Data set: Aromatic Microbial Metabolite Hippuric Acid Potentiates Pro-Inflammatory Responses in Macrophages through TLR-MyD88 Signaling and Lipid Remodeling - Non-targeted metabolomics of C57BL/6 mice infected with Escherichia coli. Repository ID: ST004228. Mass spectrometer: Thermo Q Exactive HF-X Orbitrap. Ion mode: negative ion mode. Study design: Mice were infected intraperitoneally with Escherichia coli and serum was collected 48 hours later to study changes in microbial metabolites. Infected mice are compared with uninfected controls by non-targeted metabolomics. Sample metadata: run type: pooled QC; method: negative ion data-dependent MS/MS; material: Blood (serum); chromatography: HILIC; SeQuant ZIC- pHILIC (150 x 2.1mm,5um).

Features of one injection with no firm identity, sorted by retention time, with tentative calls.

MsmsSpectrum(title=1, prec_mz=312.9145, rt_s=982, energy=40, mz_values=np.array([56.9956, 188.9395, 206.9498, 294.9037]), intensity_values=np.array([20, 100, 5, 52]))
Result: Likely inorganic or metal-containing ion.

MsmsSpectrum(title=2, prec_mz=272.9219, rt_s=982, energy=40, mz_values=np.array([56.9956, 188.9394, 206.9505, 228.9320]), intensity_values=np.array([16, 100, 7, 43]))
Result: Likely inorganic or metal-containing ion.

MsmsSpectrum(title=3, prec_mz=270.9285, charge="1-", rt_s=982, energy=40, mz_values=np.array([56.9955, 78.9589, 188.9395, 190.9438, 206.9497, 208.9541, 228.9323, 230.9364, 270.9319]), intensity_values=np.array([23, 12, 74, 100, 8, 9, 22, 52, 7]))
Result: Likely inorganic or metal-containing ion.

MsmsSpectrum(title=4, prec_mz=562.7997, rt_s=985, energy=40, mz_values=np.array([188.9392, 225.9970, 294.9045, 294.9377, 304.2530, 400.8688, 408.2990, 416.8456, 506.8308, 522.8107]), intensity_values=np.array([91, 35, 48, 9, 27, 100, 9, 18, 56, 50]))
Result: Likely inorganic or metal-containing ion.

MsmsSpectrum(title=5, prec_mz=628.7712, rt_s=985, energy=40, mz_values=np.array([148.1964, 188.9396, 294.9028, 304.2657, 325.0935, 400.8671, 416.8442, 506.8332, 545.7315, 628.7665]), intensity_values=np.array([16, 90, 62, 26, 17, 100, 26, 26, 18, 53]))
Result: Likely inorganic or metal-containing ion.

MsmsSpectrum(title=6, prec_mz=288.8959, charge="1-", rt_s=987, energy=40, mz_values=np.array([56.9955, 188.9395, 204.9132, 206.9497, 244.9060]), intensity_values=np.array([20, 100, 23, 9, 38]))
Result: Likely inorganic or metal-containing ion.

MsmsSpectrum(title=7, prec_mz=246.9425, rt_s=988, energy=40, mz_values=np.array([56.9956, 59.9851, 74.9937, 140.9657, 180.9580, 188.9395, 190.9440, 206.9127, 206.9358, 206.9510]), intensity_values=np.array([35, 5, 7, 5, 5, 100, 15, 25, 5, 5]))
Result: Likely inorganic or metal-containing ion. The spectrum may be mixed.

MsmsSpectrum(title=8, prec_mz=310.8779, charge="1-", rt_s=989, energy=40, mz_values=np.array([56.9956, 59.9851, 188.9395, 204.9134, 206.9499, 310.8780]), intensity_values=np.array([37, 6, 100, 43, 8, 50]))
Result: Likely inorganic or metal-containing ion.

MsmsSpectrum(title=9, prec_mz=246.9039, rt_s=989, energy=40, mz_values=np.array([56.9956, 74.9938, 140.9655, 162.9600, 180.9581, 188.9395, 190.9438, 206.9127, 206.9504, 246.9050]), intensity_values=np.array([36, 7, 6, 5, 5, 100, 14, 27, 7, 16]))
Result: Likely inorganic or metal-containing ion. The spectrum may be mixed.

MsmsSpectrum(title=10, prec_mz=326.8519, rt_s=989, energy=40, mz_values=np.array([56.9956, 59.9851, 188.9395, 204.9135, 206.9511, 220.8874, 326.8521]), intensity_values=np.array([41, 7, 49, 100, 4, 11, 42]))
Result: Likely inorganic or metal-containing ion.

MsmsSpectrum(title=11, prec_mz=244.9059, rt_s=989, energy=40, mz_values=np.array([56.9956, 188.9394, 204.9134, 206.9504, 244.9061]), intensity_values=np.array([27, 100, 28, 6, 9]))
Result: Likely inorganic or metal-containing ion.

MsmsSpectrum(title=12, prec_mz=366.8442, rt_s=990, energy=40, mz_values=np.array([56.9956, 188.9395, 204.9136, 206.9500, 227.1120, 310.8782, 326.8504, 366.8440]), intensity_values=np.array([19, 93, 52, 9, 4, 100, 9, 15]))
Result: Likely inorganic or metal-containing ion.

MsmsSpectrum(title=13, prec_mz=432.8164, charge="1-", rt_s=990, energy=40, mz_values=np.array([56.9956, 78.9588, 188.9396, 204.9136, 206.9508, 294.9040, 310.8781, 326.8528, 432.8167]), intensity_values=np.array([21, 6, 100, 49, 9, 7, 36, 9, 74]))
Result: Likely inorganic or metal-containing ion.

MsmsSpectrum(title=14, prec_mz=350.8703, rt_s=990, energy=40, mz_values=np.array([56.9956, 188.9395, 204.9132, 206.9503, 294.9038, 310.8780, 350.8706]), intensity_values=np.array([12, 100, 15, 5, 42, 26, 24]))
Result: Likely inorganic or metal-containing ion.

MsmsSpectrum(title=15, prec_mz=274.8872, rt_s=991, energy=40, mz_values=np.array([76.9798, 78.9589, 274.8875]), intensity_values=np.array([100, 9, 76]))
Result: Likely inorganic or metal-containing ion.

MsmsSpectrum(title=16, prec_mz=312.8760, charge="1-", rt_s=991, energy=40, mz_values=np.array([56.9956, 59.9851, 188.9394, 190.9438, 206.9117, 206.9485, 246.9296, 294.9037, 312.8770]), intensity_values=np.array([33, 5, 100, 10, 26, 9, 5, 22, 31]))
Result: Likely inorganic or metal-containing ion. The spectrum may be mixed.

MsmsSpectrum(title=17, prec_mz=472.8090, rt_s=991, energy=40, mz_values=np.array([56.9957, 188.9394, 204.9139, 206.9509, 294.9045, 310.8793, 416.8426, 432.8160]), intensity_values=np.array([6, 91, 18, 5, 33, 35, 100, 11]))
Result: Likely inorganic or metal-containing ion.

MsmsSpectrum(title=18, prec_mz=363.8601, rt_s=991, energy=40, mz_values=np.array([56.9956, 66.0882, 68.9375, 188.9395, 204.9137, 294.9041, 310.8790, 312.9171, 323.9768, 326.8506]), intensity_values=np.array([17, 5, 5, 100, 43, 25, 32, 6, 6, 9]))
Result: Likely inorganic or metal-containing ion.

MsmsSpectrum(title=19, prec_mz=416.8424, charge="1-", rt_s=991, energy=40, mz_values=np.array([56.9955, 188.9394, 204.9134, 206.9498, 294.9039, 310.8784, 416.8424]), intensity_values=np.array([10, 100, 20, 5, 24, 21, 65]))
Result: Likely inorganic or metal-containing ion.

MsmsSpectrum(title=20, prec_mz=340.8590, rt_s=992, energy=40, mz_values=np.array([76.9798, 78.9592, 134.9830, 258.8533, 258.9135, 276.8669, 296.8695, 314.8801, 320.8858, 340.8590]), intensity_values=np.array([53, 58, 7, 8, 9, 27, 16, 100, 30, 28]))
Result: Likely inorganic or metal-containing ion.

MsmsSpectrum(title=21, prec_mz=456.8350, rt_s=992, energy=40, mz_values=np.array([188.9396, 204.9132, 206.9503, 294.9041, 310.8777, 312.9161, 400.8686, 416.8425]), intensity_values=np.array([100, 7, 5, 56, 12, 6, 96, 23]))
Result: Likely inorganic or metal-containing ion.

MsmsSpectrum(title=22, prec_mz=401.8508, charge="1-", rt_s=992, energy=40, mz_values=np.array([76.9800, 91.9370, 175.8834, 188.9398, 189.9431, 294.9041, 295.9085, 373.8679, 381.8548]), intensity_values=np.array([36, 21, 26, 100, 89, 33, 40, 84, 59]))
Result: Likely inorganic or metal-containing ion.

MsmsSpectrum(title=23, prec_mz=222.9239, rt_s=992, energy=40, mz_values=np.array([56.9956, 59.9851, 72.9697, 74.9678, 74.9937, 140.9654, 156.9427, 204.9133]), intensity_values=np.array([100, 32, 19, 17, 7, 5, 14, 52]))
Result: Likely inorganic or metal-containing ion. The spectrum may be mixed.

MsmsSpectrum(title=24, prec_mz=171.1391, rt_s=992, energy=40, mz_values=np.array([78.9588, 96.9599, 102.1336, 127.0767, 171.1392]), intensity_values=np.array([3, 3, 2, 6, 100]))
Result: C10H19O2-; most likely C10H20O2 as [M-H]-. No structure assigned.

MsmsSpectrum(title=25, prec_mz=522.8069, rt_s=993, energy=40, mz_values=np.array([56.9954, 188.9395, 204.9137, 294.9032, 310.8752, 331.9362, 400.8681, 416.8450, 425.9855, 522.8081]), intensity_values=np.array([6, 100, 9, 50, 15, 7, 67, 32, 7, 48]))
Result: Likely inorganic or metal-containing ion.

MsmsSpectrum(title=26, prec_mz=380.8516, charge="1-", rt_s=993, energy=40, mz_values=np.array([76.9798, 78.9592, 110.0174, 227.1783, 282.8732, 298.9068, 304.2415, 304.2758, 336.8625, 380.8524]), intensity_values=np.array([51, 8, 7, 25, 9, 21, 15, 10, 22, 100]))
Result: Likely inorganic or metal-containing ion.

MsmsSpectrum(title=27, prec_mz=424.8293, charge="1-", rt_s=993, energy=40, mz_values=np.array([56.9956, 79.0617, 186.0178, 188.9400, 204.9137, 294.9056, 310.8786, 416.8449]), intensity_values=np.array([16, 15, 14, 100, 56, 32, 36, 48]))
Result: Likely inorganic or metal-containing ion.

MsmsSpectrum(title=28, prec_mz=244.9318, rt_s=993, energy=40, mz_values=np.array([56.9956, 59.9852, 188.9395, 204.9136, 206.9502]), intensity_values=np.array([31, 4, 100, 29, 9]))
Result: Likely inorganic or metal-containing ion. The spectrum may be mixed.

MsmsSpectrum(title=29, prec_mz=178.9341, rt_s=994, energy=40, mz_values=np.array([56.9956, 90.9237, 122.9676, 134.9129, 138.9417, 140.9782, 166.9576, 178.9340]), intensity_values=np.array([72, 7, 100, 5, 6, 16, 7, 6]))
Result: Likely inorganic or metal-containing ion.

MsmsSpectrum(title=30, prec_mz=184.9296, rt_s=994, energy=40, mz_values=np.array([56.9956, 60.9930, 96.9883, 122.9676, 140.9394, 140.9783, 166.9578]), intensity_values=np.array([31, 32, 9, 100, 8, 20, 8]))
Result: Likely inorganic or metal-containing ion. The spectrum may be mixed.

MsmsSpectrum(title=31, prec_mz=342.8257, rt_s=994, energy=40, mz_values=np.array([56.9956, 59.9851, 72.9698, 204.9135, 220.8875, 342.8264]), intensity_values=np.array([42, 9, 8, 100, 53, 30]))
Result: Likely inorganic or metal-containing ion.

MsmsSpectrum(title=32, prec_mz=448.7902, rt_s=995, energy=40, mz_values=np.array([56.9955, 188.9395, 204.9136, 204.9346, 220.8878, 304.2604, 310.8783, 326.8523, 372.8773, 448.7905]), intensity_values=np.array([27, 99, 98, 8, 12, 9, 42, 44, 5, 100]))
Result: Likely inorganic or metal-containing ion.

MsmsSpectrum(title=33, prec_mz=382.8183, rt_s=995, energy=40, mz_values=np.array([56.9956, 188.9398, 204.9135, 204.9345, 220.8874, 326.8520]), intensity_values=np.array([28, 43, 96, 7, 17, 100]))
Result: Likely inorganic or metal-containing ion.

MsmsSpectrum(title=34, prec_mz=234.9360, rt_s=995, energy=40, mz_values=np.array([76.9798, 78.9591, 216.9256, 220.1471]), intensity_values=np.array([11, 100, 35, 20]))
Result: Likely inorganic or metal-containing ion. The spectrum may be mixed.
